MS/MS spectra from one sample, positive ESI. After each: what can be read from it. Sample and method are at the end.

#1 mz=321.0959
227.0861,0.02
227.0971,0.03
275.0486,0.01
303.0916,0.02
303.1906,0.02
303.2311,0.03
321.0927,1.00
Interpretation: Tentative composition C14H18NaO7+. This ion alone may not settle the call. It comes off at 966 s.

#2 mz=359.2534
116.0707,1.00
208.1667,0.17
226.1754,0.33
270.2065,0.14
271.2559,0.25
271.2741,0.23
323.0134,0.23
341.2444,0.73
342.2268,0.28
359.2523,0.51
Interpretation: Tentative composition C18H35N2O5+. Estimated probability 0.70. It comes off at 961 s.
Assigned peaks: 116.0707 = C5H10NO2+ | 270.2065 = C15H28NO3+ (C3H7NO2 lost) | 271.2741 = C16H35N2O+ (C2O4 lost) | 341.2444 = C18H33N2O4+ (H2O lost) | 342.2268 = C18H32NO5+ (NH3 lost) | 359.2523 = C18H35N2O5+ precursor

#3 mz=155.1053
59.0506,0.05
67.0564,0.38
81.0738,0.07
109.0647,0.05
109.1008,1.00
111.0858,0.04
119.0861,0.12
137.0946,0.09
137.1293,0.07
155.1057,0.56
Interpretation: Ion C9H15O2+, likely [M+H]+ of C9H14O2; structure open. Estimated probability 0.85. It comes off at 987 s.
Assigned peaks: 59.0506 = C3H7O+ (C6H8O lost) | 109.0647 = C7H9O+ (C2H6O lost) | 109.1008 = C8H13+ (CH2O2 lost) | 119.0861 = C9H11+ (2 H2O lost) | 137.0946 = C9H13O+ (H2O lost) | 155.1057 = C9H15O2+ precursor

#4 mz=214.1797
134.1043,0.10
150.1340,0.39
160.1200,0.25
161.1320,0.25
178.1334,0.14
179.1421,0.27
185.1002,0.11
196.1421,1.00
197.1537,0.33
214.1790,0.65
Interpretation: Tentative composition C12H24NO2+. Much of the strong signal is not assigned to this ion. It comes off at 985 s.

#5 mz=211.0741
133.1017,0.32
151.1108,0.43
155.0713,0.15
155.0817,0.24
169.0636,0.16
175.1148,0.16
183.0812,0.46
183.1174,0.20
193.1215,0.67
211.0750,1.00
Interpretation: Precursor loses C2H2O to 169.0636. Low-mass fragments fit 133.1017 C10H13+. It comes off at 971 s.

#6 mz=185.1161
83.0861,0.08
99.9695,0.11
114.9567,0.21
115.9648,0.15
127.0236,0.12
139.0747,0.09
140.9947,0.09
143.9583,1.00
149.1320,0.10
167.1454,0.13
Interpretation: Tentative composition C10H17O3+. This ion alone may not settle the call. Much of the strong signal is not assigned to this ion. It comes off at 960 s.

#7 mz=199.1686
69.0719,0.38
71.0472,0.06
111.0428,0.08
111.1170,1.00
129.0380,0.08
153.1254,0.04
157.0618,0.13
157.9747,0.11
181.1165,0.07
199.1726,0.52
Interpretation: Ion C12H23O2+, likely [M+H]+ of C12H22O2; structure open. A better scan would help confirm this. Estimated probability 0.72. It comes off at 983 s.
Assigned peaks: 111.1170 = C8H15+ (C4H8O2 lost)
Structure candidates, most likely first: 1-Octen-3-yl butyrate, C=CC(CCCCC)OC(=O)CCC as [M+H]+, p=11% | CC(C)C(=O)OCC(C)(C)C(O)C(C)C as [M+H-H2O]+, p=3% | other, p=86%

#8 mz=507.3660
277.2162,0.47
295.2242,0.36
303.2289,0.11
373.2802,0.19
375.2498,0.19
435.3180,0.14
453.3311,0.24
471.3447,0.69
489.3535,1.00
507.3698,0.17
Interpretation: Tentative composition C30H51O6+. Estimated probability 0.77. It comes off at 988 s.
Assigned peaks: 277.2162 = C18H29O2+ | 295.2242 = C18H31O3+ | 303.2289 = C20H31O2+ | 375.2498 = C23H35O4+ | 471.3447 = C30H47O4+ (2 H2O lost) | 489.3535 = C30H49O5+ (H2O lost) | 507.3698 = C30H51O6+ precursor

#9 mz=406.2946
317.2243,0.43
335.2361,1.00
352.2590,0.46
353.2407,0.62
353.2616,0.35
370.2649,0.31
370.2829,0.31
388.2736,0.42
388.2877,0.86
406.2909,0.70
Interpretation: Ion C24H40NO4+, likely [M+H]+ of C24H39NO4; structure open. Estimated probability 0.81. It comes off at 965 s.
Assigned peaks: 317.2243 = C24H29+ (H11NO4 lost) | 335.2361 = C24H31O+ (H9NO3 lost) | 388.2877 = C24H38NO3+ (H2O lost) | 406.2909 = C24H40NO4+ precursor
Structure candidates for C24H39NO4 [M+H]+, most likely first: CC(CCC(N)=O)C1CCC2C3C(=O)CC4CC(O)CCC4(C)C3CC(O)C12C (in silico), p=11% | other, p=89%

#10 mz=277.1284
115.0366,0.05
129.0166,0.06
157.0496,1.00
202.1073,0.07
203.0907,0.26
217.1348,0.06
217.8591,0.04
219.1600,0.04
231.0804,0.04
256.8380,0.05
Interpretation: Ranked ion formulas (unconfirmed): C13H17N4O3+ (54% of fragment height). It comes off at 962 s.

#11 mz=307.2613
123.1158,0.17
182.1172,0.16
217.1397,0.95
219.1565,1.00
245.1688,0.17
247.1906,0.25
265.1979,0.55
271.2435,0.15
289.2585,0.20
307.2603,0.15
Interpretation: Tentative composition C20H35O2+. A better scan would help confirm this. It comes off at 982 s.

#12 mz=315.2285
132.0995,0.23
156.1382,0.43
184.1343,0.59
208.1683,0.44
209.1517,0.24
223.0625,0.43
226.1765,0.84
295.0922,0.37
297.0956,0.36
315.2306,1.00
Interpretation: Not annotated. It comes off at 974 s.

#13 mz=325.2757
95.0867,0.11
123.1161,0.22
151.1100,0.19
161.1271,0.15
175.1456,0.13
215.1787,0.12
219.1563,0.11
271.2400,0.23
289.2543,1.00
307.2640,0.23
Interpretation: Ion C20H37O3+, likely [M+H]+ of C20H36O3; structure open. Estimated probability 0.89. It comes off at 980 s.
Assigned peaks: 95.0867 = C7H11+ | 123.1161 = C9H15+ | 271.2400 = C20H31+ (3 H2O lost) | 289.2543 = C20H33O+ (2 H2O lost) | 307.2640 = C20H35O2+ (H2O lost)

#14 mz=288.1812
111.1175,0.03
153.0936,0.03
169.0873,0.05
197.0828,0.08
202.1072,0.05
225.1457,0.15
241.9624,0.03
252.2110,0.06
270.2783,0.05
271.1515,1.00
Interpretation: Tentative composition C14H26NO5+. A better scan would help confirm this. Estimated probability 0.87. It comes off at 992 s.
Assigned peaks: 169.0873 = C9H13O3+ | 202.1072 = C9H16NO4+ (C5H10O lost) | 271.1515 = C14H23O5+ (NH3 lost)

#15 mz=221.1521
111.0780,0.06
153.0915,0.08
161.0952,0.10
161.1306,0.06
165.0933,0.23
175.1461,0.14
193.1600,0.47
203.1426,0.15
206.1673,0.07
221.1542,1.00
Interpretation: Tentative composition C14H21O2+. A better scan would help confirm this. Estimated probability 0.89. It comes off at 983 s.
Assigned peaks: 153.0915 = C9H13O2+ (C5H8 lost) | 161.0952 = C11H13O+ (C3H8O lost) | 193.1600 = C13H21O+ (CO lost) | 203.1426 = C14H19O+ (H2O lost) | 221.1542 = C14H21O2+ precursor

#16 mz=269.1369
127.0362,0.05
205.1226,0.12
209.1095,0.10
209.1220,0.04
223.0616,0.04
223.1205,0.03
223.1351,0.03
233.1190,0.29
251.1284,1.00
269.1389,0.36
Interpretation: Precursor loses H2O to 251.1284, CH2O2 + H2O to 205.1226. Ranked ion formulas (unconfirmed): C14H21O5+ (57% of fragment height). If right, neutral C14H20O5, [M+H]+. Assuming C14H21O5+: peaks explained: 251.1284 C14H19O4+, 233.1190 C14H17O3+, 205.1226 C13H17O2+. It comes off at 971 s.

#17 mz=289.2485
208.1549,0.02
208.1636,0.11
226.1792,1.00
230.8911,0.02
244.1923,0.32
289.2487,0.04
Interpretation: Ion C15H33N2O3+, likely [M+NH4]+ of C15H29NO3; structure open. Estimated probability 0.86. It comes off at 976 s.
Assigned peaks: 226.1792 = C13H24NO2+ (C2H9NO lost) | 244.1923 = C13H26NO3+ (C2H7N lost) | 289.2487 = C15H33N2O3+ precursor
Structure candidates for C15H29NO3 [M+NH4]+, most likely first: N-Dodecanoyl-N-methylglycine, CCCCCCCCCCCC(=O)N(C)CC(=O)O, p=14% | 7-(octanoylamino)heptanoic acid, CCCCCCCC(=O)NCCCCCCC(=O)O, p=3% | 7-(octylamino)-7-oxoheptanoic acid, CCCCCCCCNC(=O)CCCCCC(=O)O, p=3% | other, p=80%

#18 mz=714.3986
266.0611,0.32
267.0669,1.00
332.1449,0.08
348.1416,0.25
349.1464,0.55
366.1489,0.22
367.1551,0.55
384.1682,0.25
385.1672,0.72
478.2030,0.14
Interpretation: Ranked ion formulas (unconfirmed): C43H56NO8+ (100% of fragment height). It comes off at 988 s.

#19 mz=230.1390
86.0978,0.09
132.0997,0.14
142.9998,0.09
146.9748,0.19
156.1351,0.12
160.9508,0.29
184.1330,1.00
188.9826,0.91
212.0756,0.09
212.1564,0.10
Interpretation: Precursor loses CH2O2 to 184.1330. Low-mass fragments fit 86.0978 C5H12N+. It comes off at 973 s.

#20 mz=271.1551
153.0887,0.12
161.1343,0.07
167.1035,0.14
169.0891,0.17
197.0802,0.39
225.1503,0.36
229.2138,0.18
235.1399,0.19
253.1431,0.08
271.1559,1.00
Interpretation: The ion is C14H23O5+. A better scan would help confirm this. It comes off at 992 s.

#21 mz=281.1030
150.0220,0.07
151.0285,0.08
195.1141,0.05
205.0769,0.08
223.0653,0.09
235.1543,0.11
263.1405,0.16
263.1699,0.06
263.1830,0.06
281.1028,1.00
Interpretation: Tentative composition C14H17O6+. This ion alone may not settle the call. It comes off at 965 s.

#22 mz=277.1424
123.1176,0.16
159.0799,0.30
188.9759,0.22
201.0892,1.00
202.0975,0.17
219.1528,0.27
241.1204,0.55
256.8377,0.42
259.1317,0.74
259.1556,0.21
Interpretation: Precursor loses H2O to 259.1317, 2 H2O to 241.1204. Ranked ion formulas (unconfirmed): C16H21O4+ (56% of fragment height). If right, neutral C16H20O4, [M+H]+. Assuming C16H21O4+: main product ions: 259.1317 C16H19O3+, 241.1204 C16H17O2+, 201.0892 C13H13O2+, 159.0799 C11H11O+, 123.1176 C9H15+. It comes off at 973 s.

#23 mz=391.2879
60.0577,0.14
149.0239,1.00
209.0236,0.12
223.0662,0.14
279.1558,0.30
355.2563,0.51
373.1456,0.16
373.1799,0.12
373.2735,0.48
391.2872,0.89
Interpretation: Tentative composition C21H43O4S+. It comes off at 985 s.

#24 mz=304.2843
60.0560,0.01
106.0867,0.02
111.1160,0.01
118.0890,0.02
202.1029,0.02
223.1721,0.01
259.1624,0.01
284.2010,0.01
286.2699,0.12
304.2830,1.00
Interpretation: Low-mass fragments fit 106.0867 C4H12NO2+. It comes off at 973 s.

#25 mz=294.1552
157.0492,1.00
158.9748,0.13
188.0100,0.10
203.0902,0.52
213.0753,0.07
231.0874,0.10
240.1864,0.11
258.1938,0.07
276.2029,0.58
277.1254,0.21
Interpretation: [M+NH4]+ of C12H20O7; best candidate, uncertain: Triethyl citrate, CCOC(=O)CC(O)(CC(=O)OCC)C(=O)OCC. Estimated probability 0.66. It comes off at 962 s.
Assigned peaks: 157.0492 = C7H9O4+ | 203.0902 = C9H15O5+ (C3H9NO2 lost) | 213.0753 = C10H13O5+ (C2H11NO2 lost) | 231.0874 = C10H15O6+ (C2H9NO lost) | 277.1254 = C12H21O7+ (NH3 lost)
Structure candidates for C12H20O7 [M+NH4]+, most likely first: Triethyl citrate, CCOC(=O)CC(O)(CC(=O)OCC)C(=O)OCC, p=66% | 2,5-diethoxy-3-ethoxycarbonyl-5-oxopentanoic acid, CCOC(=O)CC(C(=O)OCC)C(OCC)C(=O)O, p=5% | diethyl 2-(2-ethoxy-2-oxoethoxy)butanedioate, CCOC(=O)COC(CC(=O)OCC)C(=O)OCC, p=3% | diethyl 2-(1-ethoxy-1-oxopropan-2-yl)oxypropanedioate, CCOC(=O)C(C)OC(C(=O)OCC)C(=O)OCC, p=3% | diethyl 3-hydroxy-3-(2-methoxyacetyl)pentanedioate, CCOC(=O)CC(O)(CC(=O)OCC)C(=O)COC, p=3% | other, p=20%

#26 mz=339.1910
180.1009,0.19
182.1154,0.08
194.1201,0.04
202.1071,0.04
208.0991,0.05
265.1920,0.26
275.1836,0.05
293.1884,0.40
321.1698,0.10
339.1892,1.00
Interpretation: Precursor loses C2H2O3 to 265.1920. Ranked ion formulas (unconfirmed): C17H27N2O5+ (57% of fragment height). If right, neutral C17H26N2O5, [M+H]+. Assuming C17H27N2O5+: peaks explained: 293.1884 C16H25N2O3+, 265.1920 C15H25N2O2+, 202.1071 C9H16NO4+, 180.1009 C10H14NO2+. It comes off at 963 s.

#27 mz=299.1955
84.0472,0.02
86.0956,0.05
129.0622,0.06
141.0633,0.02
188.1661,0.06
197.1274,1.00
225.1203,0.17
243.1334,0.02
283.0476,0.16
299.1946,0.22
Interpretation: Ion C15H27N2O4+, likely [M+H]+ of C15H26N2O4; structure open. Estimated probability 0.85. It comes off at 987 s.
Assigned peaks: 86.0956 = C5H12N+ | 188.1661 = C10H22NO2+ | 197.1274 = C10H17N2O2+ | 299.1946 = C15H27N2O4+ precursor

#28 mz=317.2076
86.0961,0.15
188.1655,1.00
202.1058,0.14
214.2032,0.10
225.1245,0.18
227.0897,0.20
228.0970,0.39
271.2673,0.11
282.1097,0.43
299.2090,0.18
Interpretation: Precursor loses C5H7NO3 to 188.1655. Low-mass fragments fit 86.0961 C5H12N+. It comes off at 963 s.

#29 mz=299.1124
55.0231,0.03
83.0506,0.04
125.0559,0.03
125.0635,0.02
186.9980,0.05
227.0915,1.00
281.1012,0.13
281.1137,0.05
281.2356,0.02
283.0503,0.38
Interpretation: [M+H]+ of C14H18O7; best candidate, uncertain: pentaerythritol triacetate, C=CC(=O)OCC(CO)(COC(=O)C=C)COC(=O)C=C. Estimated probability 0.54. It comes off at 965 s.
Assigned peaks: 227.0915 = C11H15O5+ (C3H4O2 lost) | 281.1012 = C14H17O6+ (H2O lost)
Structure candidates for C14H18O7 [M+H]+, most likely first: pentaerythritol triacetate, C=CC(=O)OCC(CO)(COC(=O)C=C)COC(=O)C=C, p=54% | C=CC(=O)OCC(CCO)(COC(=O)C=C)OC(=O)C=C, p=7% | C=CC(=O)OCC(CO)C(COC(=O)C=C)OC(=O)C=C, p=7% | [5-hydroxy-2,3-di(prop-2-enoyloxy)pentyl] prop-2-enoate, C=CC(=O)OCC(OC(=O)C=C)C(CCO)OC(=O)C=C, p=5% | other, p=27%

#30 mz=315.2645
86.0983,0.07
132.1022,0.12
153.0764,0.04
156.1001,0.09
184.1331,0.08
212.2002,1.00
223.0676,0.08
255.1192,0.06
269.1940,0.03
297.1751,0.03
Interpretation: Ion C17H35N2O3+, likely [M+H]+ of C17H34N2O3; structure open. A better scan would help confirm this. Estimated probability 0.74. It comes off at 964 s.
Assigned peaks: 132.1022 = C6H14NO2+ | 184.1331 = C10H18NO2+ | 212.2002 = C13H26NO+
Structure candidates, most likely first: 2-[3-(decanoylamino)propyl-dimethylazaniumyl]acetate, CCCCCCCCCC(=O)NCCC[N+](C)(C)CC(=O)[O-] as [M+H]+, p=27% | carboxymethyl-[3-(decanoylamino)propyl]-dimethylazanium, CCCCCCCCCC(=O)NCCC[N+](C)(C)CC(=O)O as [M]+, p=12% | other, p=61%

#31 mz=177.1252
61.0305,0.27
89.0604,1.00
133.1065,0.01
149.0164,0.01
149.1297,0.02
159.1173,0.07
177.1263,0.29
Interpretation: Low-mass fragments fit 89.0604 C4H9O2+. Commonly read as 89.0604 (polyethylene glycol unit), though other structures fit. It comes off at 987 s.

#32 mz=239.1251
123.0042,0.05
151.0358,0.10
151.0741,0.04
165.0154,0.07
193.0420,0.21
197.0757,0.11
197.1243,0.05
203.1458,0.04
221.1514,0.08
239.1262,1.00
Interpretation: Not annotated. It comes off at 973 s.

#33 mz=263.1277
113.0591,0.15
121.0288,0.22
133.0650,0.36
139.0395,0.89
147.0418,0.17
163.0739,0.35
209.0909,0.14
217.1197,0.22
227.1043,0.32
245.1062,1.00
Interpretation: The ion is C15H19O4+. It comes off at 960 s.

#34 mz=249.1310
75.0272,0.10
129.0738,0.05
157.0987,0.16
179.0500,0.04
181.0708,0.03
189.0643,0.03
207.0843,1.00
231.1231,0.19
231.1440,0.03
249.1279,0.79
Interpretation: Precursor loses C3H6 to 207.0843. Ranked ion formulas (unconfirmed): C11H21O6+ (46% of fragment height); C15H21OS+ (48% of fragment height). If right, neutral C11H20O6, [M+H]+. Assuming C11H21O6+: fragments: 231.1231 C11H19O5+, 207.0843 C8H15O6+. It comes off at 983 s.

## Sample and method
Acquired on: TripleTOF 5600
Preparation in this study: Cell-free supernatant lyophilized, extracted with cold acetone, resuspended in water:acetonitrile 95:5. Phenyl-Hexyl nanoLC, TripleTOF 5600+ ESI positive, data-dependent acquisition.
Method: TripleTOF 5600+ positive, Phenyl-Hexyl nanoLC
Run type: medium control
Material: culture medium
Treatment: 5.13 M NaCl
Title: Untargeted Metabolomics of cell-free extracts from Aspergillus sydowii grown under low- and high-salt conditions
